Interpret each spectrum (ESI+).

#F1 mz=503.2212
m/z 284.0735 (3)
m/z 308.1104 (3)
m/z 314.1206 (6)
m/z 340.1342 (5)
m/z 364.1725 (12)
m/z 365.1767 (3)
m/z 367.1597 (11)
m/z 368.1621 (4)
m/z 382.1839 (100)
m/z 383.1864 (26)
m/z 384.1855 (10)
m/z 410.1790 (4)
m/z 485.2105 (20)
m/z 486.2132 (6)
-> Mass differences fit H2O to 485.2105. Formula candidates: C26H35N2O6S+ 0.25. Observed at 8.9 min.

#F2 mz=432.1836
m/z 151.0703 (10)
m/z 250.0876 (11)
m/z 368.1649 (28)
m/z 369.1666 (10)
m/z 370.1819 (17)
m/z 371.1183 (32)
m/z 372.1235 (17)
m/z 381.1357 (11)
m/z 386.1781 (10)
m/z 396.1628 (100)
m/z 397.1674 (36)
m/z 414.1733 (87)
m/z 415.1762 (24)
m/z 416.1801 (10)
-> Mass differences fit H2O to 414.1733, 2 H2O to 396.1628, CH2O2 to 386.1781, CH2O2 + H2O to 368.1649. Formula candidates: C23H30NO5S+ 0.39. Observed at 8.7 min.

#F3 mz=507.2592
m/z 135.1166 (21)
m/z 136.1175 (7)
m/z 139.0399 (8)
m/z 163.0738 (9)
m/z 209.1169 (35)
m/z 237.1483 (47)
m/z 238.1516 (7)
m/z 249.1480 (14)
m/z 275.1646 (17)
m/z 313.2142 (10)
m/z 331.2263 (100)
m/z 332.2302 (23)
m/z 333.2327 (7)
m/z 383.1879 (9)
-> Likely formula C27H38O9 ([M+H]+, ion C27H39O9+). Observed at 9.0 min.
Peaks:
- 135.1166 C10H15+
- 163.0738 C10H11O2+
- 209.1169 C12H17O3+
- 237.1483 C14H21O3+
- 249.1480 C15H21O3+
- 275.1646 C17H23O3+
- 313.2142 C21H29O2+
- 331.2263 C21H31O3+

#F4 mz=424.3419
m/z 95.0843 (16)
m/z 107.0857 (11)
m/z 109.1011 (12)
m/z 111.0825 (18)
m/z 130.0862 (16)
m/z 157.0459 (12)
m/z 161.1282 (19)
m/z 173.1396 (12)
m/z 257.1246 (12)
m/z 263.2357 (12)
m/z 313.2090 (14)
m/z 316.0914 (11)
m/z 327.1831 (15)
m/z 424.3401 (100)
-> Tentative composition C25H46NO4+. Observed at 9.3 min.

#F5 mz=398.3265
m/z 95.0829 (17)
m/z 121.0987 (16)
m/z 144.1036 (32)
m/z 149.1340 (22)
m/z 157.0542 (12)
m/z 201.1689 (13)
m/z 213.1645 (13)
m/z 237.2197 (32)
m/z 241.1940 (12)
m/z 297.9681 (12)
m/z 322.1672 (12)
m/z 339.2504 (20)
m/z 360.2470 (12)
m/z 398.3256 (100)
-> Tentative composition C23H44NO4+. Some main peaks are unassigned, so the spectrum may be mixed. Observed at 8.9 min.

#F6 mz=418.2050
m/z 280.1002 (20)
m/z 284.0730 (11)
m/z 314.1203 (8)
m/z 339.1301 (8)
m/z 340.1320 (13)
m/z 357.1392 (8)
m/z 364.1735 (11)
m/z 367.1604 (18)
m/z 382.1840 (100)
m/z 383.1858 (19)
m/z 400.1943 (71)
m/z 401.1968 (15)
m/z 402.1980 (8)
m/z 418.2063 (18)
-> Mass differences fit H2O to 400.1943, 2 H2O to 382.1840, 3 H2O to 364.1735. Observed at 8.6 min.

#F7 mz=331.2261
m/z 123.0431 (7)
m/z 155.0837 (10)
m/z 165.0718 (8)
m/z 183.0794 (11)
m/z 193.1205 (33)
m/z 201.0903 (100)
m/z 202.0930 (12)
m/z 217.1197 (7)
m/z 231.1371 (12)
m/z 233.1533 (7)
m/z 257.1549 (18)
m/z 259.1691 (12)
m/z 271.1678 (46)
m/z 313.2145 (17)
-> Tentatively 11-Hydroxy-THC, CCCCCc1cc(O)c2c(c1)OC(C)(C)C1CCC(CO)=CC21 or a related isomer (C21H30O3, [M+H]+). Observed at 9.1 min.
Peaks:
- 123.0431 C7H7O2+
- 193.1205 C12H17O2+
- 201.0903 C13H13O2+
- 231.1371 C15H19O2+
- 233.1533 C15H21O2+ (C6H10O lost)
- 259.1691 C17H23O2+ (C4H8O lost)
- 271.1678 C18H23O2+ (C3H8O lost)
- 313.2145 C21H29O2+ (H2O lost)
Chance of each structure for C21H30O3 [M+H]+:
- 11-Hydroxy-THC, CCCCCc1cc(O)c2c(c1)OC(C)(C)C1CCC(CO)=CC21: 0.35
- 8-Hydroxy-delta-9-THC, CCCCCc1cc(O)c2c(c1)OC(C)(C)C1CC(O)C(C)=CC21: 0.30
- CCCCCc1cc(O)c2c(c1)OC(C)(C)C1CCC3(C)OC3C21: 0.10
- C=C1CCC2C(c3c(O)cc(CCCCC)cc3OC2(C)C)C1O: 0.10
- something else: 0.15

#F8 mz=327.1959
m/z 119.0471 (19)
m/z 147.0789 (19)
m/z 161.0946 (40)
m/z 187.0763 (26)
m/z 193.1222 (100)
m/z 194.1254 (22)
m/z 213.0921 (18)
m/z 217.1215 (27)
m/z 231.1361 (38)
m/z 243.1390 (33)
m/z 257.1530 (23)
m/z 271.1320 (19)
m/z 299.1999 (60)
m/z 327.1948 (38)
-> Tentative composition C21H27O3+. Likely class: Benzopyrans. Observed at 9.5 min.
Peaks:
- 161.0946 C11H13O+
- 193.1222 C12H17O2+
- 217.1215 C14H17O2+
- 231.1361 C15H19O2+ (C6H8O lost)
- 257.1530 C17H21O2+ (C4H6O lost)
- 271.1320 C17H19O3+ (C4H8 lost)
- 299.1999 C20H27O2+ (CO lost)
- 327.1948 C21H27O3+ precursor
Chance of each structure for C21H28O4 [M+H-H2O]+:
- 11-Nor-9-carboxy-.DELTA.9-THC, CCCCCc1cc(O)c2c(c1)OC(C)(C)C1CCC(C(=O)O)=CC21: 0.30
- something else: 0.70

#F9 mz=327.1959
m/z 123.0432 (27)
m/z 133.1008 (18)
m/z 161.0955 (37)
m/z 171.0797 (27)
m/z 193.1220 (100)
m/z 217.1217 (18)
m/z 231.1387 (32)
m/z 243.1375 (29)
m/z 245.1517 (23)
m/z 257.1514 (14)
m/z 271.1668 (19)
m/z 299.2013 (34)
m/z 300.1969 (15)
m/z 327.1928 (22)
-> Tentatively 11-Nor-9-carboxy-.DELTA.9-THC, CCCCCc1cc(O)c2c(c1)OC(C)(C)C1CCC(C(=O)O)=CC21 (C21H28O4, [M+H-H2O]+). Likely class: Benzopyrans. Observed at 9.4 min.
Peaks:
- 123.0432 C7H7O2+
- 133.1008 C10H13+
- 161.0955 C11H13O+
- 171.0797 C12H11O+
- 193.1220 C12H17O2+
- 217.1217 C14H17O2+
- 243.1375 C16H19O2+ (C5H8O lost)
- 245.1517 C16H21O2+ (C5H6O lost)
- 257.1514 C17H21O2+ (C4H6O lost)
- 271.1668 C18H23O2+ (C3H4O lost)
- 299.2013 C20H27O2+ (CO lost)
- 327.1928 C21H27O3+ precursor
Chance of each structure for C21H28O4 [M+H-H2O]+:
- 11-Nor-9-carboxy-.DELTA.9-THC, CCCCCc1cc(O)c2c(c1)OC(C)(C)C1CCC(C(=O)O)=CC21: 0.56
- CCCCCc1cc(O)c2c(c1)OC(C)(C)C1CC=C(C(=O)O)CC21: 0.05
- something else: 0.39

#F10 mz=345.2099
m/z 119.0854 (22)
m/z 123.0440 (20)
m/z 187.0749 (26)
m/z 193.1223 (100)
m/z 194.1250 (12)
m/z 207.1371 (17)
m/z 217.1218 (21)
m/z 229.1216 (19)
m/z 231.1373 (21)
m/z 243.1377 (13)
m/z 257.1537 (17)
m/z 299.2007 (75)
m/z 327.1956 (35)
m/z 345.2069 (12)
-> By mass alone: 123.0440 C7H7O2+, 119.0854 C9H11+. Observed at 9.5 min.

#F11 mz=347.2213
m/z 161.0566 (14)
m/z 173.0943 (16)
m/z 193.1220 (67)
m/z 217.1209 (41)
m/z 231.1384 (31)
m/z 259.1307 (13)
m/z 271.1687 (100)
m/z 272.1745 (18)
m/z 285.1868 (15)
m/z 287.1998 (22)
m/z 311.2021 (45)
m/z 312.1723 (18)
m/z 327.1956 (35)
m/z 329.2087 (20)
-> Likely formula C21H30O4 ([M+H]+, ion C21H31O4+). Observed at 8.7 min.
Peaks:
- 193.1220 C12H17O2+
- 217.1209 C14H17O2+
- 231.1384 C15H19O2+
- 259.1307 C16H19O3+ (C5H12O lost)
- 271.1687 C18H23O2+ (C3H8O2 lost)
- 287.1998 C19H27O2+ (C2H4O2 lost)
- 329.2087 C21H29O3+ (H2O lost)

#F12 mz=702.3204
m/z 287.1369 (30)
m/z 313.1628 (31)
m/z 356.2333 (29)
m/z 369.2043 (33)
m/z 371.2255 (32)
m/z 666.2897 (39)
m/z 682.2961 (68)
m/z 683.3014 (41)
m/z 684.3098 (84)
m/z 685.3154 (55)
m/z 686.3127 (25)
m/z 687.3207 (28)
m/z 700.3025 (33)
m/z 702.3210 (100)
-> Mass differences fit H2O to 684.3098. Formula candidates: C31H54NNaO13P+ 0.29. Observed at 8.6 min.

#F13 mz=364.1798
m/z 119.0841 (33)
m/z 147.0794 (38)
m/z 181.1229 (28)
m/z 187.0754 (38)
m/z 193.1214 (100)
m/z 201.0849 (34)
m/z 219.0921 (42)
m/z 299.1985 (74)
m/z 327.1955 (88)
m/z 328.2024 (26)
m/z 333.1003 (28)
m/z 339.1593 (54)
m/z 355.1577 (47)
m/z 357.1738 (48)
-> Mass differences fit HCl to 328.2024. Observed at 9.5 min.

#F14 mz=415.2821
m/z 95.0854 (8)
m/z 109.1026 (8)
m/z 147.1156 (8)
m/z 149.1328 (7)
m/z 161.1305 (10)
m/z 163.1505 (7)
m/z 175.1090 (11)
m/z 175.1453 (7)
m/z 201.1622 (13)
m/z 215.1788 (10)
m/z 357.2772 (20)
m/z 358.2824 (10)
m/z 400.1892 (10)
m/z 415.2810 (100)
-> Likely ChenoDeoxyCholic acid, CC(CCC(=O)O)C1CCC2C3C(O)CC4CC(O)CCC4(C)C3CCC12C or a close isomer (C24H40O4, [M+Na]+). Likely class: Steroids and steroid derivatives. Observed at 8.3 min.
Peaks:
- 95.0854 C7H11+
- 147.1156 C11H15+
- 149.1328 C11H17+
- 175.1090 C10H16NaO+
- 201.1622 C15H21+
- 215.1788 C16H23+
- 415.2810 C24H40NaO4+ precursor
Chance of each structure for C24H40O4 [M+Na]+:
- Deoxycholic acid, CC(CCC(=O)O)C1CCC2C3CCC4CC(O)CCC4(C)C3CC(O)C12C: 0.07
- ChenoDeoxyCholic acid, CC(CCC(=O)O)C1CCC2C3C(O)CC4CC(O)CCC4(C)C3CCC12C: 0.05
- something else: 0.88

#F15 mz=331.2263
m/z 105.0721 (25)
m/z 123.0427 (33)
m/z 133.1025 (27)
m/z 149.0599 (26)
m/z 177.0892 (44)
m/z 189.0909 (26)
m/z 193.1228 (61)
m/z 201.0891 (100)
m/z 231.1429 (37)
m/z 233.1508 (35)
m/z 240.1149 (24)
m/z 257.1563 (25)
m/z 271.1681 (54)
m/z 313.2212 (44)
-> Composition C21H31O3+; not identified further. Some main peaks are unassigned, so the spectrum may be mixed. Observed at 9.0 min.

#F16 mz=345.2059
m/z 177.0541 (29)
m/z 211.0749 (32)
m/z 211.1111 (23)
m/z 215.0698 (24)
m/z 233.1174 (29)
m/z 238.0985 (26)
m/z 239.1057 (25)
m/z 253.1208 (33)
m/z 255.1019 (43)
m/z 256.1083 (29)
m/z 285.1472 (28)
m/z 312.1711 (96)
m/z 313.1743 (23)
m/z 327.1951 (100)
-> Likely formula C21H28O4 ([M+H]+, ion C21H29O4+). Observed at 8.8 min.
Peaks:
- 177.0541 C10H9O3+
- 211.1111 C15H15O+
- 215.0698 C13H11O3+
- 233.1174 C14H17O3+
- 256.1083 C16H16O3+•
- 285.1472 C18H21O3+ (C3H8O lost)
- 312.1711 C20H24O3+•
- 327.1951 C21H27O3+ (H2O lost)

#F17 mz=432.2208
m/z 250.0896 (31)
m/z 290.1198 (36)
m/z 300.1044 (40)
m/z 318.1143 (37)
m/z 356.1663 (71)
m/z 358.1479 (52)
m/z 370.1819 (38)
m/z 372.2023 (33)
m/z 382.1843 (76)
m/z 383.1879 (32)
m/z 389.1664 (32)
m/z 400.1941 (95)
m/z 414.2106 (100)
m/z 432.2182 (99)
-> Mass differences fit H2O to 414.2106, CH4O to 400.1941. Observed at 9.4 min.

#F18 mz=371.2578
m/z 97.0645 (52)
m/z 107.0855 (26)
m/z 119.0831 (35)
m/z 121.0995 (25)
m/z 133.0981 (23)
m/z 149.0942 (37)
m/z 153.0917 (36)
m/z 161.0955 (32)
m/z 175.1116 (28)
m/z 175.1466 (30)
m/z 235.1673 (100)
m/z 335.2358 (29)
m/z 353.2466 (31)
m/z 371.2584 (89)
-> Composition C24H35O3+; not identified further. Observed at 9.1 min.

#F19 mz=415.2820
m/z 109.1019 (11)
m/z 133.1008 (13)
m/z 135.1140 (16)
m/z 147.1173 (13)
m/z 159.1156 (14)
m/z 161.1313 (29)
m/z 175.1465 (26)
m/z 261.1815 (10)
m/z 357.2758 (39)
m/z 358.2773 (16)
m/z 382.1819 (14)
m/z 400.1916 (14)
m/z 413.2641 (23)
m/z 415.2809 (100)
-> Likely ChenoDeoxyCholic acid, CC(CCC(=O)O)C1CCC2C3C(O)CC4CC(O)CCC4(C)C3CCC12C or a close isomer (C24H40O4, [M+Na]+). Observed at 8.4 min.
Peaks:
- 133.1008 C10H13+
- 147.1173 C11H15+
- 159.1156 C12H15+
- 161.1313 C12H17+
- 175.1465 C13H19+
- 261.1815 C15H26NaO2+
- 415.2809 C24H40NaO4+ precursor
Chance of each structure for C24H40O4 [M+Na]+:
- Deoxycholic acid, CC(CCC(=O)O)C1CCC2C3CCC4CC(O)CCC4(C)C3CC(O)C12C: 0.07
- ChenoDeoxyCholic acid, CC(CCC(=O)O)C1CCC2C3C(O)CC4CC(O)CCC4(C)C3CCC12C: 0.04
- CC(CCC(=O)O)C1CCC2C1C(C)CC1C2C(O)CC2CC(O)CCC21C: 0.04
- Hyodeoxycholic acid, CC(CCC(=O)O)C1CCC2C3CC(O)C4CC(O)CCC4(C)C3CCC12C: 0.04
- something else: 0.81

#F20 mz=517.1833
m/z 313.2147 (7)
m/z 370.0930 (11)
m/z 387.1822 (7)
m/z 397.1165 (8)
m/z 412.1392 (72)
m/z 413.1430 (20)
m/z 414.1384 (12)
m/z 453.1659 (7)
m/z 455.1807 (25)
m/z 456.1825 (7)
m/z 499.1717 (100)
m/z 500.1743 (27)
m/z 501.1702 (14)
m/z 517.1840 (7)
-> Mass differences fit H2O to 499.1717. Formula candidates: C26H28ClF2N4O3+ 0.09. Observed at 9.3 min.

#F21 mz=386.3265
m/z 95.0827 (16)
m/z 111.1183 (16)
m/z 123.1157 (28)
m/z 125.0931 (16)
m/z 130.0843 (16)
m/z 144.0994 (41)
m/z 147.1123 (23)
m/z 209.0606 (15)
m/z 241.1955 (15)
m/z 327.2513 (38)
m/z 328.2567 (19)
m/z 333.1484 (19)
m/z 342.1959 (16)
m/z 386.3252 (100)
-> Tentative composition C22H44NO4+. Some main peaks are unassigned, so the spectrum may be mixed. Observed at 8.6 min.

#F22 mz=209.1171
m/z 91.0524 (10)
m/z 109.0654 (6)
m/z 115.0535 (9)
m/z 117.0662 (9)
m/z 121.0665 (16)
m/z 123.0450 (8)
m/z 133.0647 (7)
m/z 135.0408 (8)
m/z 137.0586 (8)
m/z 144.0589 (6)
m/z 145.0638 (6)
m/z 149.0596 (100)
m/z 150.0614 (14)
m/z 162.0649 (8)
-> Likely formula C12H16O3 ([M+H]+, ion C12H17O3+). Observed at 8.6 min.
Peaks:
- 109.0654 C7H9O+
- 115.0535 C9H7+ (C3H10O3 lost)
- 133.0647 C9H9O+ (C3H8O2 lost)
- 137.0586 C8H9O2+ (C4H8O lost)
- 145.0638 C10H9O+ (C2H8O2 lost)
- 149.0596 C9H9O2+ (C3H8O lost)

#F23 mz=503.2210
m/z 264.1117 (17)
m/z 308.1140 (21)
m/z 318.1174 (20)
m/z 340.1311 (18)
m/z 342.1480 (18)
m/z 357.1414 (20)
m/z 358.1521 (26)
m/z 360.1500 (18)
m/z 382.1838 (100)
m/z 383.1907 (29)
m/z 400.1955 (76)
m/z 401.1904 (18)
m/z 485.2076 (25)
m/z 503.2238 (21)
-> Mass differences fit H2O to 485.2076. Formula candidates: C26H35N2O6S+ 0.24. Observed at 8.8 min.

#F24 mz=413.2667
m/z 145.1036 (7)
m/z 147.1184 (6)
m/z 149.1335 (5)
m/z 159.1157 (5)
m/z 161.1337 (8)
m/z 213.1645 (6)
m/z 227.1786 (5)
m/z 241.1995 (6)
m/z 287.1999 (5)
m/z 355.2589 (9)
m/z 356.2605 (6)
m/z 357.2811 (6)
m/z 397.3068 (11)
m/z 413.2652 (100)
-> Likely formula C24H38O4 ([M+Na]+, ion C24H38NaO4+). Observed at 8.4 min.

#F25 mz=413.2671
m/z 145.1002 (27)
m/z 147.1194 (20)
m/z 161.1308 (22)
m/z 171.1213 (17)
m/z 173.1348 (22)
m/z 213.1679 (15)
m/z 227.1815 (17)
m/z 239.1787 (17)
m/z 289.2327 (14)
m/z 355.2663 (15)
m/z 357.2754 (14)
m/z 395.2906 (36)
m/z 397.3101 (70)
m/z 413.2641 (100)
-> Composition C24H38NaO4+; not identified further. This scan alone may not settle the call. Observed at 8.5 min.

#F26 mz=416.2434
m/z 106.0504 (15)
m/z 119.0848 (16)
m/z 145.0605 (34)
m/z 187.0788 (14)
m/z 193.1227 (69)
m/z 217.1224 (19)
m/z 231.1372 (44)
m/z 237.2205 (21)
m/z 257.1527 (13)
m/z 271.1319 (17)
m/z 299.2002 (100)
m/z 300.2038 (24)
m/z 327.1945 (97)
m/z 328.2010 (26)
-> Likely formula C24H33NO5 ([M+H]+, ion C24H34NO5+). Observed at 8.8 min.
Peaks:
- 106.0504 C3H8NO3+
- 119.0848 C9H11+
- 193.1227 C12H17O2+
- 217.1224 C14H17O2+
- 231.1372 C15H19O2+
- 237.2205 C16H29O+
- 257.1527 C17H21O2+
- 271.1319 C17H19O3+
- 299.2002 C20H27O2+
- 327.1945 C21H27O3+ (C3H7NO2 lost)
- 328.2010 C21H28O3+•

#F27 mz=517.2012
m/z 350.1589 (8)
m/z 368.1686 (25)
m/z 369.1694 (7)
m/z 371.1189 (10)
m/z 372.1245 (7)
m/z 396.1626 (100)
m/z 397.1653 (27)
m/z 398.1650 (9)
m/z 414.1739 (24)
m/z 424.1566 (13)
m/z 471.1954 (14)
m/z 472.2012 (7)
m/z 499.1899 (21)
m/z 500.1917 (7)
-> Mass differences fit H2O to 499.1899, CH2O2 to 471.1954. Formula candidates: C26H33N2O7S+ 0.15. Observed at 8.7 min.

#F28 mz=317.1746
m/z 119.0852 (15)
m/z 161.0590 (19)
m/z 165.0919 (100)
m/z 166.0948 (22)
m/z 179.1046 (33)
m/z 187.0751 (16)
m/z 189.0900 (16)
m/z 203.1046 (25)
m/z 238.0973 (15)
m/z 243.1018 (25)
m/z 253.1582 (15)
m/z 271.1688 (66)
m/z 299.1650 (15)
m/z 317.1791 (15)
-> Composition C19H25O4+; not identified further. Observed at 8.3 min.

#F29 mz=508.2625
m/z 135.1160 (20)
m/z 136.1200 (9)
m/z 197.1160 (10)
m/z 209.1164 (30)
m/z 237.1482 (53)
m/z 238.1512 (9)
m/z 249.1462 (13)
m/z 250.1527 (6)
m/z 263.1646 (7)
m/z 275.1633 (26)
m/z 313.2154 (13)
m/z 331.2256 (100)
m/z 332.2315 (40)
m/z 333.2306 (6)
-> Likely formula C27H38O9 ([M+H]+, ion C27H39O9+). The selected precursor is its M+1 isotope peak. Observed at 9.0 min.

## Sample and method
The study covers: Homo sapiens, Rattus norvegicus
Instrument: maXis
Preparation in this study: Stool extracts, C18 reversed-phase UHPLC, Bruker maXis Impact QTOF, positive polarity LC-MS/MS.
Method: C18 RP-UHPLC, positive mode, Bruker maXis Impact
Material: stool
Project: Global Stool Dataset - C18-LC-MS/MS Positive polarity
